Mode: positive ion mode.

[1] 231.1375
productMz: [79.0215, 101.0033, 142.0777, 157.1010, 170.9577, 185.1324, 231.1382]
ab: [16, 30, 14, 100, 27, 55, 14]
assignment: [null, null, "C11H10+•", "C12H13+", null, "C14H17+", "C15H19O2+ (precursor)"]
Assignment: Best ion formula, uncertain: C15H19O2+. (p = 0.73).

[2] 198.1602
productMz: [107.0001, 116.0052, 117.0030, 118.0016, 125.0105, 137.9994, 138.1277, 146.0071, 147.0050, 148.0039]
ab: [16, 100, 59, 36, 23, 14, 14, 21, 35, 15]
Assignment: Best ion formula, uncertain: C10H20N3O+. This spectrum alone may not be enough to confirm it. Much of the strong signal is not assigned to this ion.

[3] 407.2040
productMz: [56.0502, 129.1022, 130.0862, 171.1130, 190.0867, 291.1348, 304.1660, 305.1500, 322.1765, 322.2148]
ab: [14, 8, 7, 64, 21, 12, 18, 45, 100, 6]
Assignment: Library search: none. Tentative formulas, best first: C18H27N6O5+ (score 0.14, explains 80%). Fragments with one fitting formula: 171.1130 C8H15N2O2+, 130.0862 C6H12NO2+, 129.1022 C6H13N2O+.

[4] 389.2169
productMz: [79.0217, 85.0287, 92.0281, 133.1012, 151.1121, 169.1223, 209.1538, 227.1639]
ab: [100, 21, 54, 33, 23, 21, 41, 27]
assignment: [null, "C4H5O2+", null, "C10H13+", "C10H15O+", "C10H17O2+", "C13H21O2+", "C13H23O3+"]
Assignment: Best ion formula, uncertain: C19H33O8+. (p = 0.53).

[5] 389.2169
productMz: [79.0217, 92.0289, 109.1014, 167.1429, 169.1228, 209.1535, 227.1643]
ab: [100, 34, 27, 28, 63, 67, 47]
assignment: [null, null, "C8H13+", "C11H19O+", "C10H17O2+", "C13H21O2+", "C13H23O3+"]
Assignment: Best ion formula, uncertain: C19H33O8+. (p = 0.53).

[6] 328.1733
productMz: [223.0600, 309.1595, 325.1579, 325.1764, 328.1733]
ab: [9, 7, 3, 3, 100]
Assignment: Ion formula C19H23N2O3+; adduct and structure open. What was isolated is the M+1 isotope of that ion.

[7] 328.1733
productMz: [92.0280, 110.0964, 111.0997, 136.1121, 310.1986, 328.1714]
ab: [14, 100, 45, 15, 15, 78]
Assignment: C19H23N2O3+; most likely C19H22N2O3 as [M+H]+. No structure assigned. Class: Indoles and derivatives. What was isolated is the M+1 isotope of that ion. (p = 0.87).

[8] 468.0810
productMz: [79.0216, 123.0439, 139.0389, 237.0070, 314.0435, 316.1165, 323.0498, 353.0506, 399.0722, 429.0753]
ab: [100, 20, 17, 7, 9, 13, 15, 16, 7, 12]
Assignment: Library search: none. No confident formula. Fragments with one fitting formula: 139.0389 C7H7O3+, 123.0439 C7H7O2+.

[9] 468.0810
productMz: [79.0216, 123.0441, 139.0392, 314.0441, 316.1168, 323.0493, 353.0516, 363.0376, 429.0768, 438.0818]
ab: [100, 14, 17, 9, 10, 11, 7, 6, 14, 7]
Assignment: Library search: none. No confident formula. Fragments with one fitting formula: 139.0392 C7H7O3+, 123.0441 C7H7O2+.

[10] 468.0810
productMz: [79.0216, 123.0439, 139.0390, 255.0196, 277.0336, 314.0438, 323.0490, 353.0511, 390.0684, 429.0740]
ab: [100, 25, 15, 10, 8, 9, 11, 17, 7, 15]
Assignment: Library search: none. No confident formula. Fragments with one fitting formula: 139.0390 C7H7O3+, 123.0439 C7H7O2+.

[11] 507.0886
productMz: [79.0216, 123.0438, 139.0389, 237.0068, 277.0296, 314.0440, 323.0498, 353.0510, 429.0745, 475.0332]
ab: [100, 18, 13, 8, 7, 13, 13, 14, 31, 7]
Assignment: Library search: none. No confident formula. Fragments with one fitting formula: 139.0389 C7H7O3+, 123.0438 C7H7O2+.

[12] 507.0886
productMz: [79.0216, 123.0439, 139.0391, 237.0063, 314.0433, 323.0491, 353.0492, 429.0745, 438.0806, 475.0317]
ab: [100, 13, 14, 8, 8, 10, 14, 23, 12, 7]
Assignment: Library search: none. No confident formula. Fragments with one fitting formula: 139.0391 C7H7O3+, 123.0439 C7H7O2+.

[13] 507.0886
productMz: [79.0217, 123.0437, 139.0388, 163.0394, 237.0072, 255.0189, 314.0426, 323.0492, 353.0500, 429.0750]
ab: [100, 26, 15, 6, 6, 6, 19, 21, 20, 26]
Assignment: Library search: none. No confident formula. Fragments with one fitting formula: 139.0388 C7H7O3+, 123.0437 C7H7O2+.

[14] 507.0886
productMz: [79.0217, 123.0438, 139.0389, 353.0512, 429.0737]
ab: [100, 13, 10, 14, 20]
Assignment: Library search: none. Tentative formulas, best first: C22H23N2O8S2+ (score 0.42, explains 100%). Fragments with one fitting formula: 139.0389 C7H7O3+, 123.0438 C7H7O2+.

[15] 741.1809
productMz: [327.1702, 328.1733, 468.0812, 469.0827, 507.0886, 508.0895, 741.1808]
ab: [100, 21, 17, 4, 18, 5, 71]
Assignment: Ion formula C39H33O15+; adduct and structure open. This scan alone may not settle the call.

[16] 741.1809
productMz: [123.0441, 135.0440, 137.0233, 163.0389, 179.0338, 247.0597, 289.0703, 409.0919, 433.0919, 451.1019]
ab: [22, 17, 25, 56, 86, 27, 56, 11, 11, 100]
assignment: ["C7H7O2+", "C8H7O2+", "C7H5O3+", "C9H7O3+", "C9H7O4+", "C13H11O5+", "C15H13O6+ (piece *c1c(O)cc(O)c2c1OC(c1ccc(O)c(O)c1)C(O)C2)", "C22H17O8+", "C24H17O8+", "C24H19O9+"]
Assignment: [M+H]+ of C39H32O15, probably cinchonain IIa, O=C1CC(c2ccc(O)c(O)c2)c2c(cc(O)c3c2OC(c2ccc(O)c(O)c2)C(O)C3c2c(O)cc(O)c3c2OC(c2ccc(O)c(O)c2)C(O)C3)O1. Class: Flavonoids. (p = 0.74).
Chance of each structure for C39H32O15 [M+H]+: cinchonain IIa, O=C1CC(c2ccc(O)c(O)c2)c2c(cc(O)c3c2OC(c2ccc(O)c(O)c2)C(O)C3c2c(O)cc(O)c3c2OC(c2ccc(O)c(O)c2)C(O)C3)O1, p=0.74; none of these, p=0.26

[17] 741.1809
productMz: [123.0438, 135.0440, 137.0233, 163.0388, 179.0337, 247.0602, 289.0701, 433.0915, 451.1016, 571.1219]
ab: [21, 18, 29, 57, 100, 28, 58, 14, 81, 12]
assignment: ["C7H7O2+", "C8H7O2+", "C7H5O3+", "C9H7O3+", "C9H7O4+", "C13H11O5+", "C15H13O6+ (piece *c1c(O)cc(O)c2c1OC(c1ccc(O)c(O)c1)C(O)C2)", "C24H17O8+", "C24H19O9+", "C31H23O11+"]
Assignment: [M+H]+ of C39H32O15, probably cinchonain IIa, O=C1CC(c2ccc(O)c(O)c2)c2c(cc(O)c3c2OC(c2ccc(O)c(O)c2)C(O)C3c2c(O)cc(O)c3c2OC(c2ccc(O)c(O)c2)C(O)C3)O1. Class: Flavonoids. (p = 0.74).
Chance of each structure for C39H32O15 [M+H]+: cinchonain IIa, O=C1CC(c2ccc(O)c(O)c2)c2c(cc(O)c3c2OC(c2ccc(O)c(O)c2)C(O)C3c2c(O)cc(O)c3c2OC(c2ccc(O)c(O)c2)C(O)C3)O1, p=0.74; none of these, p=0.26

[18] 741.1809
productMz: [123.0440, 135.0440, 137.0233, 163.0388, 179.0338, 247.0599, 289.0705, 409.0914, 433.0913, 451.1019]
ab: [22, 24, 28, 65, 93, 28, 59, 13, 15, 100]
assignment: ["C7H7O2+", "C8H7O2+", "C7H5O3+", "C9H7O3+", "C9H7O4+", "C13H11O5+", "C15H13O6+ (piece *c1c(O)cc(O)c2c1OC(c1ccc(O)c(O)c1)C(O)C2)", "C22H17O8+", "C24H17O8+", "C24H19O9+"]
Assignment: [M+H]+ of C39H32O15, probably cinchonain IIa, O=C1CC(c2ccc(O)c(O)c2)c2c(cc(O)c3c2OC(c2ccc(O)c(O)c2)C(O)C3c2c(O)cc(O)c3c2OC(c2ccc(O)c(O)c2)C(O)C3)O1. Class: Flavonoids. (p = 0.74).
Chance of each structure for C39H32O15 [M+H]+: cinchonain IIa, O=C1CC(c2ccc(O)c(O)c2)c2c(cc(O)c3c2OC(c2ccc(O)c(O)c2)C(O)C3c2c(O)cc(O)c3c2OC(c2ccc(O)c(O)c2)C(O)C3)O1, p=0.74; none of these, p=0.26

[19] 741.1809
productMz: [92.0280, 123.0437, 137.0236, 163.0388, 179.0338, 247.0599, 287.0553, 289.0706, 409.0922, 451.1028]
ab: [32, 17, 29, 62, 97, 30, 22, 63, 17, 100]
assignment: [null, "C7H7O2+", "C7H5O3+", "C9H7O3+", "C9H7O4+", "C13H11O5+", "C15H11O6+", "C15H13O6+ (piece *c1c(O)cc(O)c2c1OC(c1ccc(O)c(O)c1)C(O)C2)", "C22H17O8+", "C24H19O9+"]
Assignment: [M+H]+ of C39H32O15, probably cinchonain IIa, O=C1CC(c2ccc(O)c(O)c2)c2c(cc(O)c3c2OC(c2ccc(O)c(O)c2)C(O)C3c2c(O)cc(O)c3c2OC(c2ccc(O)c(O)c2)C(O)C3)O1. Class: Flavonoids. (p = 0.72).
Chance of each structure for C39H32O15 [M+H]+: cinchonain IIa, O=C1CC(c2ccc(O)c(O)c2)c2c(cc(O)c3c2OC(c2ccc(O)c(O)c2)C(O)C3c2c(O)cc(O)c3c2OC(c2ccc(O)c(O)c2)C(O)C3)O1, p=0.72; none of these, p=0.28

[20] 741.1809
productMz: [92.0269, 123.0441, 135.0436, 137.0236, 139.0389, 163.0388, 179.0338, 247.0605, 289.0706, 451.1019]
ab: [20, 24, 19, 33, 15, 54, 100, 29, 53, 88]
assignment: [null, "C7H7O2+", "C8H7O2+", "C7H5O3+", "C7H7O3+", "C9H7O3+", "C9H7O4+", "C13H11O5+", "C15H13O6+ (piece *c1c(O)cc(O)c2c1OC(c1ccc(O)c(O)c1)C(O)C2)", "C24H19O9+"]
Assignment: [M+H]+ of C39H32O15, probably cinchonain IIa, O=C1CC(c2ccc(O)c(O)c2)c2c(cc(O)c3c2OC(c2ccc(O)c(O)c2)C(O)C3c2c(O)cc(O)c3c2OC(c2ccc(O)c(O)c2)C(O)C3)O1. Class: Flavonoids. (p = 0.72).
Chance of each structure for C39H32O15 [M+H]+: cinchonain IIa, O=C1CC(c2ccc(O)c(O)c2)c2c(cc(O)c3c2OC(c2ccc(O)c(O)c2)C(O)C3c2c(O)cc(O)c3c2OC(c2ccc(O)c(O)c2)C(O)C3)O1, p=0.72; none of these, p=0.28

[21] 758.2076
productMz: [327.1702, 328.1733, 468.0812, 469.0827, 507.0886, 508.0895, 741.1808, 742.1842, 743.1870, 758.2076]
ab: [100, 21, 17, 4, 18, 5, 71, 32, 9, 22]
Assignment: Ion formula C39H36NO15+; adduct and structure open. This ion alone may not settle the call.

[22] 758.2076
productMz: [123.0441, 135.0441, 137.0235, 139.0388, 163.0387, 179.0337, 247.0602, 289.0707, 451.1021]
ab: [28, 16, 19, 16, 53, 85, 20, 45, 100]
assignment: ["C7H7O2+", "C8H7O2+", "C7H5O3+", "C7H7O3+", "C9H7O3+", "C9H7O4+", "C13H11O5+", "C15H13O6+", "C24H19O9+"]
Assignment: Best ion formula, uncertain: C39H36NO15+. This ion alone may not settle the call. (p = 0.88).

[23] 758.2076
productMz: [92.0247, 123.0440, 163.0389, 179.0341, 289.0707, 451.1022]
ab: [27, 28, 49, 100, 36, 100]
assignment: ["C6H4O+•", "C7H7O2+", "C9H7O3+", "C9H7O4+", "C15H13O6+", "C24H19O9+"]
Assignment: Best ion formula, uncertain: C39H36NO15+. This ion alone may not settle the call. (p = 0.87).

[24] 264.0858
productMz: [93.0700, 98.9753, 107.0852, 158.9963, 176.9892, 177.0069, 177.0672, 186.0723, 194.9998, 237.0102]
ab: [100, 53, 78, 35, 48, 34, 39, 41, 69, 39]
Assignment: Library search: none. No confident formula. Fragments with one fitting formula: 107.0852 C8H11+, 93.0700 C7H9+.

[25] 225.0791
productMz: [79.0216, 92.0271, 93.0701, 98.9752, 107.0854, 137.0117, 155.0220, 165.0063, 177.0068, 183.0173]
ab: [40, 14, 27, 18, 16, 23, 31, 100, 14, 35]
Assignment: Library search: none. No confident formula. Losses from the precursor: C6H10O4 to 79.0216. Fragments with one fitting formula: 107.0854 C8H11+, 93.0701 C7H9+.

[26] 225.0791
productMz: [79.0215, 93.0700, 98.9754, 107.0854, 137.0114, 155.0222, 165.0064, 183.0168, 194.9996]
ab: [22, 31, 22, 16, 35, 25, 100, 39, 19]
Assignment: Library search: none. No confident formula. Losses from the precursor: C6H10O4 to 79.0215. Fragments with one fitting formula: 107.0854 C8H11+, 93.0700 C7H9+.

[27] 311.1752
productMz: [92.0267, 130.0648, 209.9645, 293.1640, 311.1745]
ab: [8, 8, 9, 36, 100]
assignment: [null, "C9H8N+", null, "C19H21N2O+", "C19H23N2O2+ (precursor)"]
Assignment: C19H23N2O2+; most likely C19H22N2O2 as [M+H]+. No structure assigned. (p = 0.77).

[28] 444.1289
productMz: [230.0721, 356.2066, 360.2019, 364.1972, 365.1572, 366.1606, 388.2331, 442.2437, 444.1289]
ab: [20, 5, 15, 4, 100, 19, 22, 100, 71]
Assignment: Ion formula C22H22NO9+; adduct and structure open. This scan alone may not settle the call. Much of the strong signal is not assigned to this ion.

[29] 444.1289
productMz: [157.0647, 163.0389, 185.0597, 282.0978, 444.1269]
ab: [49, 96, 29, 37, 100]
assignment: ["C11H9O+", "C9H7O3+", "C12H9O2+", "C13H16NO6+", "C22H22NO9+ (precursor)"]
Assignment: C22H22NO9+; most likely C22H21NO9 as [M+H]+. No structure assigned. This scan alone may not settle the call. (p = 0.85).

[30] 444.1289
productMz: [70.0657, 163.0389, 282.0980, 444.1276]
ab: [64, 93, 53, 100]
assignment: ["C4H8N+", "C9H7O3+", "C13H16NO6+", "C22H22NO9+ (precursor)"]
Assignment: C22H22NO9+; most likely C22H21NO9 as [M+H]+. No structure assigned. This scan alone may not settle the call. (p = 0.85).

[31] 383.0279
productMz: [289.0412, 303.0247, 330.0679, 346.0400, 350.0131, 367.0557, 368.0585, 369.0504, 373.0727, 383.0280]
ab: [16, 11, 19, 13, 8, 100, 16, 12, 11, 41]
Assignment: Likely inorganic or metal-containing ion. This scan alone may not settle the call. (p = 0.78).

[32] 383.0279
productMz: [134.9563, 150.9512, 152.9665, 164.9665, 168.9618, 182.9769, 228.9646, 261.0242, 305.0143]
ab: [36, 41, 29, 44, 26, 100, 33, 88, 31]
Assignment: Likely inorganic or metal-containing ion. (p = 0.80).

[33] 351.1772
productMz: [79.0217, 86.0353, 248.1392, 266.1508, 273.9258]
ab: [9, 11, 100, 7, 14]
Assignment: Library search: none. No confident formula.

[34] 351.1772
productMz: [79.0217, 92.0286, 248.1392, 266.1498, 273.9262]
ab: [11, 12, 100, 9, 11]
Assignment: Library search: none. No confident formula.
